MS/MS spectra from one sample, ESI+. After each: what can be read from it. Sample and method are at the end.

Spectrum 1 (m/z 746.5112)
strong (>30%): 120.9666 164.0090 [C2H8NNaO4P+] 184.0741 605.4928 703.4700 [C39H69NaO7P+ (loss of C2H5N)]
medium (5-30%): 95.0859 [C7H11+] 145.9984 [C2H6NNaO3P+] 185.0777 279.2693 [C19H35O+] 417.2389 [C19H39NaO6P+] 463.2236 [C23H37NaO6P+] 583.5108 [C39H67O3+] 623.5035 746.5101 [C41H74NNaO7P+ precursor]
Result: Tentative composition C41H74NNaO7P+. Class: Glycerophospholipids. Confidence 0.72. Retention time: 1219 s.

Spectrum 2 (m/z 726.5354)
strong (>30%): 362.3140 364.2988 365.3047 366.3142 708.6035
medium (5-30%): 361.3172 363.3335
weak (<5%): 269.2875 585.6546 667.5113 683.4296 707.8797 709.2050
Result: Tentative composition C41H75NO7P+. The selected precursor is its M+2 isotope peak. Confidence 0.68. Retention time: 1220 s.

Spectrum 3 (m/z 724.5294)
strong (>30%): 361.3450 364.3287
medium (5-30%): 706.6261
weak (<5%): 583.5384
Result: Tentative composition C41H75NO7P+. This scan alone may not settle the call. Retention time: 1225 s.

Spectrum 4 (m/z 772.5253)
strong (>30%): 164.0087 [C2H8NNaO4P+] 184.0737
medium (5-30%): 120.9663 145.9980 [C2H6NNaO3P+] 185.0774 279.2687 [C19H35O+] 489.2386 [C25H39NaO6P+] 609.5250 631.5073 [C41H68NaO3+] 729.4843 [C41H71NaO7P+ (loss of C2H5N)]
weak (<5%): 95.0857 463.2232 649.5181 772.5217 [C43H76NNaO7P+ precursor]
Result: Tentative composition C43H76NNaO7P+. Class: Glycerophospholipids. Confidence 0.76. Retention time: 1227 s.

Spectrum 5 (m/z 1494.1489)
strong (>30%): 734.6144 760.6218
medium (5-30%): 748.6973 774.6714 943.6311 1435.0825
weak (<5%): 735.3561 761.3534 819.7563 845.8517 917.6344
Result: Tentative composition C80H164N2NaO16P2+. This ion alone may not settle the call. Some main peaks are unassigned, so the spectrum may be mixed. Retention time: 1229 s.

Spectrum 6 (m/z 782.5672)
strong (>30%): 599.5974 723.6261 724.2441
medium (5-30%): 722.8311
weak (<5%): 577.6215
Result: Tentative composition C42H82NNaO8P+. Some main peaks are unassigned, so the spectrum may be mixed. Retention time: 1231 s.

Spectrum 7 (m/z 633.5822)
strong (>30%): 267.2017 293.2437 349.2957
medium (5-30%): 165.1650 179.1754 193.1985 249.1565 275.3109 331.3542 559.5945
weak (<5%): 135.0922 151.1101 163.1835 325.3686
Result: Tentative composition C41H77O4+. Some main peaks are unassigned, so the spectrum may be mixed. Retention time: 1231 s.

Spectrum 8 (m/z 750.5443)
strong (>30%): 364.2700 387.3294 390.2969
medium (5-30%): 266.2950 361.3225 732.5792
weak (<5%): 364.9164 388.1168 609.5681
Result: Composition C43H77NO7P+; not identified further. This scan alone may not settle the call. Retention time: 1232 s.

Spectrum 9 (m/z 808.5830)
strong (>30%): 146.9824 [C2H5NaO4P+] 603.5372 [C39H71O4+] 625.5192
medium (5-30%): 265.2538 [C18H33O+] 467.2550 [C23H41NaO6P+] 749.5119 [C41H75NaO8P+ (loss of C3H9N)] 808.5858 [C44H84NNaO8P+ precursor]
weak (<5%): 95.0858 109.1016 121.1015 135.1174 184.0740 247.2434 504.3469
Result: A weak lead: PC 36:2, C44H84NO8P, [M+Na]+. This scan alone may not settle the call. Confidence 0.65. Retention time: 1245 s.

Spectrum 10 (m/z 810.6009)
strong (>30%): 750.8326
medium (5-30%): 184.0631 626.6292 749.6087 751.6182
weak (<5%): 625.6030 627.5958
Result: Composition C46H85NO8P+; not identified further. This scan alone may not settle the call. Some main peaks are unassigned, so the spectrum may be mixed. Retention time: 1249 s.

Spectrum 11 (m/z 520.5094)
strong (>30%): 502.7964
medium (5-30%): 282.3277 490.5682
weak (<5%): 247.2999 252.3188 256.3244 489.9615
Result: Reads as inorganic or metal-containing ion. Confidence 0.65. Retention time: 1256 s.

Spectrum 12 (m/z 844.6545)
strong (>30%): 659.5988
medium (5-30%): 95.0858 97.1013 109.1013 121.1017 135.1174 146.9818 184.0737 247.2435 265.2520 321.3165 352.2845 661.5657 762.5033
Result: Small ions: 135.1174 C10H15+, 121.1017 C9H13+, 109.1013 C8H13+, 97.1013 C7H13+, 95.0858 C7H11+. Retention time: 1256 s.

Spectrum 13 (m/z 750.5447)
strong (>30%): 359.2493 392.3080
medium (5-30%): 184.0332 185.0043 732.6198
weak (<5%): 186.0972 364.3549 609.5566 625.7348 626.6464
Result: Likely the lipid PE 38:4 (C43H78NO8P, [M+H-H2O]+). This scan alone may not settle the call. Confidence 0.80. Retention time: 1259 s.

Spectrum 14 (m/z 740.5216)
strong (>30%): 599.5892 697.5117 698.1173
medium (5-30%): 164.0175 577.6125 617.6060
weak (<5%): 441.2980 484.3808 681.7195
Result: Composition C39H76NNaO8P+; not identified further. This scan alone may not settle the call. Some main peaks are unassigned, so the spectrum may be mixed. Retention time: 1260 s.

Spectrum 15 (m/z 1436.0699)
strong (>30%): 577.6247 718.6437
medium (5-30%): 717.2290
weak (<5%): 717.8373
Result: Tentative composition C78H153N2O16P2+. This ion alone may not settle the call. Some main peaks are unassigned, so the spectrum may be mixed. Retention time: 1261 s.

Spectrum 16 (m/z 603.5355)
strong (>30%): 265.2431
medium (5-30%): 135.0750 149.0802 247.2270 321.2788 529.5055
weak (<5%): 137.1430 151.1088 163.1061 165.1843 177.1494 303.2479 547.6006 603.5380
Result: Tentative composition C39H71O4+. Some main peaks are unassigned, so the spectrum may be mixed. Retention time: 1267 s.

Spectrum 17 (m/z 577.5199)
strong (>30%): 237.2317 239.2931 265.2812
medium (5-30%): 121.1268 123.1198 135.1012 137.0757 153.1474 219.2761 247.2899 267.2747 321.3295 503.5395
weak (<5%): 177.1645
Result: Tentative composition C37H69O4+. This scan alone may not settle the call. Some main peaks are unassigned, so the spectrum may be mixed. Retention time: 1268 s.

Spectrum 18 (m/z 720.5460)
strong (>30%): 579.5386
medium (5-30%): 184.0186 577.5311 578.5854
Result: Tentative composition C39H77NO8P+. The selected precursor is its M+2 isotope peak. Confidence 0.82. Retention time: 1270 s.

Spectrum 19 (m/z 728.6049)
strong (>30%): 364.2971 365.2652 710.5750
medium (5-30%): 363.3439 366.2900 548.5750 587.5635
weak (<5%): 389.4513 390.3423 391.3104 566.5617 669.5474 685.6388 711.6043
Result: Tentative composition C42H82NO8+. This scan alone may not settle the call. Retention time: 1273 s.

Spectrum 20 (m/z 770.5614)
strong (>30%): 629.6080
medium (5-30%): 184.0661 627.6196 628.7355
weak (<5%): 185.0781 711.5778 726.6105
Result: Tentative composition C43H79NO8P+. The selected precursor is its M+2 isotope peak. Retention time: 1274 s.

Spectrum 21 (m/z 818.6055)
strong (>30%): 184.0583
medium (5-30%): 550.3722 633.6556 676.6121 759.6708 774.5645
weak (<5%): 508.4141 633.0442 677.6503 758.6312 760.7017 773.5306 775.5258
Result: Tentative composition C48H85NO7P+. This scan alone may not settle the call. Retention time: 1274 s.

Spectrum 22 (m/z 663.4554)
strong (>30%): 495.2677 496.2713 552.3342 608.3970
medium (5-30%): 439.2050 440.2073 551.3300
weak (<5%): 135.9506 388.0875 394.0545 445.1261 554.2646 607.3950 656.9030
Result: [M+H]+ of C42H63O4P, probably Tris(2,4-di-tert-butylphenyl)phosphate, CC(C)(C)c1ccc(OP(=O)(Oc2ccc(C(C)(C)C)cc2C(C)(C)C)Oc2ccc(C(C)(C)C)cc2C(C)(C)C)c(C(C)(C)C)c1. Retention time: 1282 s.

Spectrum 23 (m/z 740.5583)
strong (>30%): 146.9822 [C2H5NaO4P+] 279.2690 [C19H35O+] 681.4847 [C37H71NaO7P+ (loss of C3H9N)]
medium (5-30%): 95.0858 [C7H11+] 97.0650 [C6H9O+] 120.9664 121.1014 [C9H13+] 164.0088 [C2H8NNaO4P+] 535.5099 557.4916 577.5205 599.5023 740.5583 [C40H80NNaO7P+ precursor]
weak (<5%): 109.1014 [C8H13+]
Result: Ion C40H80NNaO7P+, likely [M+Na]+ of C40H80NO7P; structure open. Class: Glycerophospholipids. Confidence 0.88. Retention time: 1282 s.

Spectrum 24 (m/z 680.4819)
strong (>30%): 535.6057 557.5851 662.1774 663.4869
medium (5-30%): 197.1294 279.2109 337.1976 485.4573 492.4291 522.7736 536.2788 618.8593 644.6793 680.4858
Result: Tentative composition C42H67NO4P+. This ion alone may not settle the call. Some main peaks are unassigned, so the spectrum may be mixed. Retention time: 1284 s.

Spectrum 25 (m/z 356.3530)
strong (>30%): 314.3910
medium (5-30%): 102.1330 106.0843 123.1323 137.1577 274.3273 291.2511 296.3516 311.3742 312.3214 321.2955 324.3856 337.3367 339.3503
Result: Tentative composition C22H46NO2+. Some main peaks are unassigned, so the spectrum may be mixed. Retention time: 1285 s.

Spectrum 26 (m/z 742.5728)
strong (>30%): 537.5261 [C35H69O3+] 683.5011 [C37H73NaO7P+ (loss of C3H9N)]
medium (5-30%): 146.9823 [C2H5NaO4P+] 559.5079 742.5746 [C40H82NNaO7P+ precursor]
weak (<5%): 683.2945
Result: Tentative composition C40H82NNaO7P+. Class: Glycerophospholipids. Confidence 0.71. Retention time: 1296 s.

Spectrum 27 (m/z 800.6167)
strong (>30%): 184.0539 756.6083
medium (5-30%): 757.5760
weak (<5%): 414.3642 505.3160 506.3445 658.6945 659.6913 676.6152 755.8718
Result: Tentative composition C45H87NO8P+. This scan alone may not settle the call. Retention time: 1299 s.

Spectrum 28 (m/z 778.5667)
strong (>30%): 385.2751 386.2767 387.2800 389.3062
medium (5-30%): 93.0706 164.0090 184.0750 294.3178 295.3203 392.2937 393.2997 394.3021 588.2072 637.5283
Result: Tentative composition C45H79NO7P+. The selected precursor is its M+2 isotope peak. Retention time: 1300 s.

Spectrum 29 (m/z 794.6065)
strong (>30%): 734.6400 735.6096 [C45H84O5P+ (loss of CHNO2)]
medium (5-30%): 184.0420 653.6299
weak (<5%): 526.3666 589.6285 611.6281 652.8210 733.5588 750.4293
Result: Tentative composition C46H85NO7P+. This scan alone may not settle the call. Confidence 0.84. Retention time: 1305 s.

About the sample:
Sample origin: Homo sapiens
Mass spectrometer: LTQ Orbitrap Velos
Preparation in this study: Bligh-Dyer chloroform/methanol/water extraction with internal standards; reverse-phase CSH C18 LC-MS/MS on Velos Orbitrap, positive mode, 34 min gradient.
Sample: material: cells; strain: HEK293T; treatment: viral protein M plasmid; time: 48 h
Project: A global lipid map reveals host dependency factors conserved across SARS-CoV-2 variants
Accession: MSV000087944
